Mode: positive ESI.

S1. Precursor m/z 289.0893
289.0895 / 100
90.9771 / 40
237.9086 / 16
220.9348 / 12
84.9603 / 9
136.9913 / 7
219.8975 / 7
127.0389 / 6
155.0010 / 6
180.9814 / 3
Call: Composition C10H18NaO8+; not identified further. This scan alone may not settle the call. RT 1.0 min.

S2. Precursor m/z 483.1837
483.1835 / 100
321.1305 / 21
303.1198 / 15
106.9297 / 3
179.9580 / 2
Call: Ion formula probably C21H32NaO11+. This scan alone may not settle the call. RT 1.0 min.
Peaks: 303.1198 C15H20NaO5+ (loss of C6H12O6); 321.1305 C15H22NaO6+ (loss of C6H10O5); 483.1835 C21H32NaO11+ precursor

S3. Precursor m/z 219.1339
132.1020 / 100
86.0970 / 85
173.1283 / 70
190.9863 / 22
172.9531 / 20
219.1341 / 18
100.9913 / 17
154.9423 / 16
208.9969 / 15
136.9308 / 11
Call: [M+H]+ of C9H18N2O4; a weak lead is Serylleucine, CC(C)CC(NC(=O)C(N)CO)C(=O)O or something close to it. This scan alone may not settle the call. RT 1.0 min.
Possible structures for C9H18N2O4 [M+H]+ (probability): Serylleucine, CC(C)CC(NC(=O)C(N)CO)C(=O)O, p=0.40; Ser-Ile, CCC(C)C(NC(=O)C(N)CO)C(=O)O, p=0.12; CC(C)CC(NC(=O)C(O)CN)C(=O)O, p=0.06; none of these, p=0.42
Peaks: 86.0970 C5H12N+ (loss of C4H7NO4); 132.1020 C6H14NO2+ (loss of C3H5NO2); 173.1283 C8H17N2O2+ (loss of CH2O2); 219.1341 C9H19N2O4+ precursor

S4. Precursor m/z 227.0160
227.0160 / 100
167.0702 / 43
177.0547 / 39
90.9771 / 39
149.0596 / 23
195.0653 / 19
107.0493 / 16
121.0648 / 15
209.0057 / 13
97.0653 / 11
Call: Ion formula probably C7H8NaO7+. Much of the strong signal is not assigned to this ion. RT 1.0 min.

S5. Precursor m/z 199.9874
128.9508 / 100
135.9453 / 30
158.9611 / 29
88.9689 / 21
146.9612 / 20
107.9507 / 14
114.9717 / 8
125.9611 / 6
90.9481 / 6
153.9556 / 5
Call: Likely inorganic or metal-containing ion. RT 1.1 min.

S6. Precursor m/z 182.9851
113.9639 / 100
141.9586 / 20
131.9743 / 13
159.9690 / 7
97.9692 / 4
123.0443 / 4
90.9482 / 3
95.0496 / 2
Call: Likely inorganic or metal-containing ion. RT 1.1 min.

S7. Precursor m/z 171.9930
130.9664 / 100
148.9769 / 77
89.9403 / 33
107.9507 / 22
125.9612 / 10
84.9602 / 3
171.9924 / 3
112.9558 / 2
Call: Likely inorganic or metal-containing ion. RT 1.1 min.

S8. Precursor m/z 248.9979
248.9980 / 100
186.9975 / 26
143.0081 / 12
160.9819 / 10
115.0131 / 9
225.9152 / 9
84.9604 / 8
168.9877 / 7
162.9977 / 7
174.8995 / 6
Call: Likely inorganic or metal-containing ion. This scan alone may not settle the call. RT 1.1 min.

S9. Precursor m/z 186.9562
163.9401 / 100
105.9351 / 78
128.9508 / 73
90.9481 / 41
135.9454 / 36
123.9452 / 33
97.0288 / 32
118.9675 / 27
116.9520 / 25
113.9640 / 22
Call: Likely inorganic or metal-containing ion. RT 1.2 min.

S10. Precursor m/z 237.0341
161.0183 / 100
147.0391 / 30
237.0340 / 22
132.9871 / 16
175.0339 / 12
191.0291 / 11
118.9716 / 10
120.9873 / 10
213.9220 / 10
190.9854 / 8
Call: Likely inorganic or metal-containing ion. RT 1.3 min.

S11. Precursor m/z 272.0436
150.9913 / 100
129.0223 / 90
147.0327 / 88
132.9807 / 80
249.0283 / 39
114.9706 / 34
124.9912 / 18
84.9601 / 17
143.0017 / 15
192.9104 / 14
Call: Probably not a sample metabolite as such: calcium adduct ion, CaC9H14NO6+. RT 1.3 min.

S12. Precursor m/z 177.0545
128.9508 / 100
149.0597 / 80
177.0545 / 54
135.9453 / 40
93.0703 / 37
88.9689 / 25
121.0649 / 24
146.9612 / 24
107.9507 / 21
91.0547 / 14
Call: Ion formula probably C10H9O3+. Much of the strong signal is not assigned to this ion. RT 1.4 min.

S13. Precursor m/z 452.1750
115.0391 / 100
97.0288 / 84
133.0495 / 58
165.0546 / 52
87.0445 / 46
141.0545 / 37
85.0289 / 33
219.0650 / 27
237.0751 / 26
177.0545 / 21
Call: [M+NH4]+ of C18H26O12; a weak lead is COc1cc(OC2OC(COC3OCC(O)(CO)C3O)C(O)C(O)C2O)ccc1O or something close to it. RT 1.4 min.
Possible structures for C18H26O12 [M+NH4]+ (probability): COc1cc(OC2OC(COC3OCC(O)(CO)C3O)C(O)C(O)C2O)ccc1O, p=0.32; COc1cc(OC2OC(CO)C(O)C(O)C2OC2OCC(O)(CO)C2O)ccc1O, p=0.05; none of these, p=0.63
Peaks: 85.0289 C4H5O2+; 87.0445 C4H7O2+; 97.0288 C5H5O2+; 115.0391 C5H7O3+; 133.0495 C5H9O4+; 141.0545 C7H9O3+; 165.0546 C9H9O3+; 177.0545 C10H9O3+; 219.0650 C12H11O4+; 237.0751 C12H13O5+

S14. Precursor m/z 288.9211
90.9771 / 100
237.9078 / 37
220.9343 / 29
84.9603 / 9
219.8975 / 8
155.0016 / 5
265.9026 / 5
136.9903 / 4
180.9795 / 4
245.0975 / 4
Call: Likely inorganic or metal-containing ion. RT 1.4 min.

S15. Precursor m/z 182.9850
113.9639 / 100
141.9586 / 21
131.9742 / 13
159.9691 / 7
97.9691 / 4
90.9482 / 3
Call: Likely inorganic or metal-containing ion. RT 1.4 min.

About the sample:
Organism or sample type: Stachytarpheta cayennensis
MS platform: Q Exactive
Preparation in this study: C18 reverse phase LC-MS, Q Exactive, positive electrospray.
Material: plant
Extract: methanol-water (4:1)
Latitude and longitude as deposited: 21.62 N, 158.02 W
Method: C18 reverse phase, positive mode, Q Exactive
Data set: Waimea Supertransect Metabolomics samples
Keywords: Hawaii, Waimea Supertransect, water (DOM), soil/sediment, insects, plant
